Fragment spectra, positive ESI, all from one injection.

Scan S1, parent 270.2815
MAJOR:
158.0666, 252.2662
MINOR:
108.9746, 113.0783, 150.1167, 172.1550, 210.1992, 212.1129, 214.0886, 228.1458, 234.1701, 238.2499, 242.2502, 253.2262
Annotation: Tentative composition C17H36NO+. Some main peaks are unassigned, so the spectrum may be mixed. tR 73.4 min.

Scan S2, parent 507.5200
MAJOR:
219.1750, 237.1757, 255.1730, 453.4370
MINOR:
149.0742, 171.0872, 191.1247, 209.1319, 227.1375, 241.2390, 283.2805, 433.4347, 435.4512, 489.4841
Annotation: Tentative composition C34H67O2+. This scan alone may not settle the call. tR 72.8 min.

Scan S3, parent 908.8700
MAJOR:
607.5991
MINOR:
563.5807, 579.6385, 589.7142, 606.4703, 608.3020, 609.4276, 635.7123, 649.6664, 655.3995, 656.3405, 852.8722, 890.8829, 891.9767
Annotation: Tentative composition C57H114NO6+. tR 73.2 min.

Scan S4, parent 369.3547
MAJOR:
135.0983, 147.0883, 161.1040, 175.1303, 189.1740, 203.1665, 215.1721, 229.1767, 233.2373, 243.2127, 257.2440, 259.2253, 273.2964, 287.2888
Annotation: Tentative composition C27H45+. Some main peaks are unassigned, so the spectrum may be mixed. tR 72.5 min.

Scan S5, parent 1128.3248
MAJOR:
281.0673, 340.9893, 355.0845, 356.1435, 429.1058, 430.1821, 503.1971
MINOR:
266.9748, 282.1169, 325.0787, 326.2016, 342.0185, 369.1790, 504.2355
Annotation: Reads as siloxane background ion. This scan alone may not settle the call. tR 72.6 min.

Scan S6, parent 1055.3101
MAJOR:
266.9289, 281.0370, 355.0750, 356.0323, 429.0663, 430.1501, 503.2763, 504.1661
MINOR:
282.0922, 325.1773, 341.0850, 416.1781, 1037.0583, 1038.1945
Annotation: Reads as siloxane background ion. This scan alone may not settle the call. tR 72.1 min.

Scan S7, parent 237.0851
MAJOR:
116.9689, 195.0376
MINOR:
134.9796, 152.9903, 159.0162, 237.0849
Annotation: Reads as calcium adduct ion (CaC8H21O3S+). tR 73.6 min.

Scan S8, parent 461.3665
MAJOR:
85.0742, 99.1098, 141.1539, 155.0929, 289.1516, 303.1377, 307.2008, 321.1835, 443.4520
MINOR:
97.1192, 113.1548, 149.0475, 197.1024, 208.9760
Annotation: Tentative composition C29H49O4+. This scan alone may not settle the call. Some main peaks are unassigned, so the spectrum may be mixed. tR 72.6 min.

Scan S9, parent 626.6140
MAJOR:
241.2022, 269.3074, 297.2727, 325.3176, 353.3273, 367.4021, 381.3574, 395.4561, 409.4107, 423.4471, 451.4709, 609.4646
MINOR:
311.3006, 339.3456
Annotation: Tentative composition C39H80NO4+. tR 72.5 min.

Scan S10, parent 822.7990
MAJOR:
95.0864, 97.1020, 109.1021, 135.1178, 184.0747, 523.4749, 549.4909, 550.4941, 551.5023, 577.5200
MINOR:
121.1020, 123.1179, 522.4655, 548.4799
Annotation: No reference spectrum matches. Formula: undetermined. Low-mass fragments fit 135.1178 C10H15+, 123.1179 C9H15+, 121.1020 C9H13+, 109.1021 C8H13+, 97.1020 C7H13+, 95.0864 C7H11+. tR 73.5 min.

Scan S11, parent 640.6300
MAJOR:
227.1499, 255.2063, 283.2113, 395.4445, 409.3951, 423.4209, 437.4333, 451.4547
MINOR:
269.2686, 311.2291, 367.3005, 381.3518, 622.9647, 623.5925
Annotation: Composition C40H82NO4+; not identified further. tR 73.0 min.

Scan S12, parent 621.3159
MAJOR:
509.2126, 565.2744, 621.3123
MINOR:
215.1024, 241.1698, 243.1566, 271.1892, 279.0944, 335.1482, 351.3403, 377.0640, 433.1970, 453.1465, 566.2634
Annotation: Composition C33H51O7P2+; not identified further. This scan alone may not settle the call. Some main peaks are unassigned, so the spectrum may be mixed. tR 72.3 min.

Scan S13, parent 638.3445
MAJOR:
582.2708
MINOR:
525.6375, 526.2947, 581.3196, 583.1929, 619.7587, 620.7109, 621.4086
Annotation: Tentative composition C33H54NO7P2+. Another ion of the same compound would help confirm this. tR 72.3 min.

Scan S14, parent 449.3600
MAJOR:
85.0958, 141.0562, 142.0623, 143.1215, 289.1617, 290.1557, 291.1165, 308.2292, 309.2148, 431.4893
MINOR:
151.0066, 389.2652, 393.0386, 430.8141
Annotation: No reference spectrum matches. Formula: undetermined. Low-mass fragments fit 142.0623 C5H8N3O2+, 141.0562 C7H9O3+. tR 72.2 min.

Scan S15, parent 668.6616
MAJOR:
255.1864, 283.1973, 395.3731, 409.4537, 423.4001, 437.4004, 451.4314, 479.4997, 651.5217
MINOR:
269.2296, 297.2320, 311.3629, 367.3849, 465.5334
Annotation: Tentative composition C42H86NO4+. This scan alone may not settle the call. Some main peaks are unassigned, so the spectrum may be mixed. tR 73.7 min.

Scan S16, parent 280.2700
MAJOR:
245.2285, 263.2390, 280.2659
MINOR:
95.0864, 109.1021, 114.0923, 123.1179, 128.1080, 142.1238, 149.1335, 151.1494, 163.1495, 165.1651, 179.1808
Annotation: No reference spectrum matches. Formula: undetermined. tR 73.1 min.

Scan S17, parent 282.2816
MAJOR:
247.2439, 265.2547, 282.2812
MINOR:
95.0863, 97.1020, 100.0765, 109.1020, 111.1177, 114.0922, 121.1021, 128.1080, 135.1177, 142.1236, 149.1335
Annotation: Tentatively the lipid FA 18:1 amide (C18H35NO, [M+H]+). tR 73.4 min.
Annotated peaks: 95.0863: C7H11+; 97.1020: C7H13+; 100.0765: C5H10NO+; 109.1020: C8H13+; 111.1177: C8H15+; 114.0922: C6H12NO+; 121.1021: C9H13+; 128.1080: C7H14NO+; 135.1177: C10H15+; 142.1236: C8H16NO+; 149.1335: C11H17+; 247.2439: C18H31+ (H2O + NH3 lost); 265.2547: C18H33O+ (NH3 lost); 282.2812: C18H36NO+ precursor

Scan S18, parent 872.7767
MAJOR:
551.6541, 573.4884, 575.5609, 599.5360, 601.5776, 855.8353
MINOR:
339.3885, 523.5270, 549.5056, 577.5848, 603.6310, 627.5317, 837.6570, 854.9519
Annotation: Tentative composition C55H102NO6+. tR 73.8 min.

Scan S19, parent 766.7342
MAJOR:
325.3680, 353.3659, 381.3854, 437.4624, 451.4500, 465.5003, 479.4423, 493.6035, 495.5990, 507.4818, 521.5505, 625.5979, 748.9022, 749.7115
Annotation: Tentative composition C48H96NO5+. tR 72.2 min.

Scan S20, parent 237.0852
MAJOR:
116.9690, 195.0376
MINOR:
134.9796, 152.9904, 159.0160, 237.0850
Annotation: Reads as calcium adduct ion (CaC8H21O3S+). tR 72.6 min.

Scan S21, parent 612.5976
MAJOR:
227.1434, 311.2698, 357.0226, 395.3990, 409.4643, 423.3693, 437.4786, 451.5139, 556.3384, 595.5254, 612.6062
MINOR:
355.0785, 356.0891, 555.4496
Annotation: Tentative composition C38H78NO4+. Some main peaks are unassigned, so the spectrum may be mixed. tR 72.1 min.

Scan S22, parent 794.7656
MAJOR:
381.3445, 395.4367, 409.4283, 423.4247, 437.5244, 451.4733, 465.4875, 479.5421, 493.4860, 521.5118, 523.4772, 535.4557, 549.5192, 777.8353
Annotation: Tentative composition C50H100NO5+. tR 73.0 min.

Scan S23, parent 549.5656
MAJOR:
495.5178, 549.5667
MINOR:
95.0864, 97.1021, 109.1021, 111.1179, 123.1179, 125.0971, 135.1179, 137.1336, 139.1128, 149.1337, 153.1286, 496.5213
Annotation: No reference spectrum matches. Tentative formulas, best first: C37H73O2+ (96% of fragment height). Under C37H73O2+: assigned ions: 495.5178 C33H67O2+, 153.1286 C10H17O+, 149.1337 C11H17+, 139.1128 C9H15O+, 137.1336 C10H17+, 135.1179 C10H15+, 125.0971 C8H13O+, 123.1179 C9H15+, 111.1179 C8H15+, 109.1021 C8H13+, 97.1021 C7H13+, 95.0864 C7H11+. tR 72.4 min.

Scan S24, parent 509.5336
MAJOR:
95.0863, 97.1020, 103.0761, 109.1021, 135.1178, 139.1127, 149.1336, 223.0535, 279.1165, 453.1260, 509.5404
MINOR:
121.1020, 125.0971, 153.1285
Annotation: C34H69O2+; most likely C34H68O2 as [M+H]+. No structure assigned. tR 72.9 min.
Annotated peaks: 95.0863: C7H11+; 97.1020: C7H13+; 103.0761: C5H11O2+; 109.1021: C8H13+; 121.1020: C9H13+; 125.0971: C8H13O+; 135.1178: C10H15+; 139.1127: C9H15O+; 149.1336: C11H17+; 153.1285: C10H17O+

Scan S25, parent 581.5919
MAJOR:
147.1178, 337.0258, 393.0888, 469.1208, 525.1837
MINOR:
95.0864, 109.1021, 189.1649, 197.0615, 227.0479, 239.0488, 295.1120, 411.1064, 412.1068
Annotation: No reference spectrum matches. Formula: undetermined. Low-mass fragments fit 147.1178 C11H15+, 109.1021 C8H13+. tR 72.8 min.

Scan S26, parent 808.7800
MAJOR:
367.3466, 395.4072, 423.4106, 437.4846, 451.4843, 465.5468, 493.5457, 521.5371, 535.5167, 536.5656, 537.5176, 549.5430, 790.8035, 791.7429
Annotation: Tentative composition C51H102NO5+. This scan alone may not settle the call. tR 73.2 min.

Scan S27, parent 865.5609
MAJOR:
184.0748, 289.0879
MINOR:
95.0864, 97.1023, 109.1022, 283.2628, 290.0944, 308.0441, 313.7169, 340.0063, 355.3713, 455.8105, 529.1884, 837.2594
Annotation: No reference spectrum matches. Formula: undetermined. Low-mass fragments fit 109.1022 C8H13+, 97.1023 C7H13+, 95.0864 C7H11+. tR 72.7 min.

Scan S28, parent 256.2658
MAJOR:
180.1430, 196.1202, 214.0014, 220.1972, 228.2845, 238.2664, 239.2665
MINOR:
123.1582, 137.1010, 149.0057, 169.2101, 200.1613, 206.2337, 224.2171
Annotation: Tentative composition C16H34NO+. Some main peaks are unassigned, so the spectrum may be mixed. tR 72.2 min.

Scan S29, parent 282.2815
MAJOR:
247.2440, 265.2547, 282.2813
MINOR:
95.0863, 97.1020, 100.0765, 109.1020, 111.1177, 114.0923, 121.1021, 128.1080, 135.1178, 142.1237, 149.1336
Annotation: Tentatively the lipid FA 18:1 amide (C18H35NO, [M+H]+). tR 72.2 min.
Annotated peaks: 95.0863: C7H11+; 97.1020: C7H13+; 100.0765: C5H10NO+; 109.1020: C8H13+; 111.1177: C8H15+; 114.0923: C6H12NO+; 121.1021: C9H13+; 128.1080: C7H14NO+; 135.1178: C10H15+; 142.1237: C8H16NO+; 149.1336: C11H17+; 247.2440: C18H31+ (H2O + NH3 lost); 265.2547: C18H33O+ (NH3 lost); 282.2813: C18H36NO+ precursor

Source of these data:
Organism: Mus musculus
Instrument: LTQ Orbitrap Velos
Preparation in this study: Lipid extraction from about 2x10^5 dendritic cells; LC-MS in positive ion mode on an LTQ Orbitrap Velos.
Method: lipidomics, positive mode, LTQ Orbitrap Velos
Treatment: mock inoculum
Material: dendritic cells
Time: 12 h
Data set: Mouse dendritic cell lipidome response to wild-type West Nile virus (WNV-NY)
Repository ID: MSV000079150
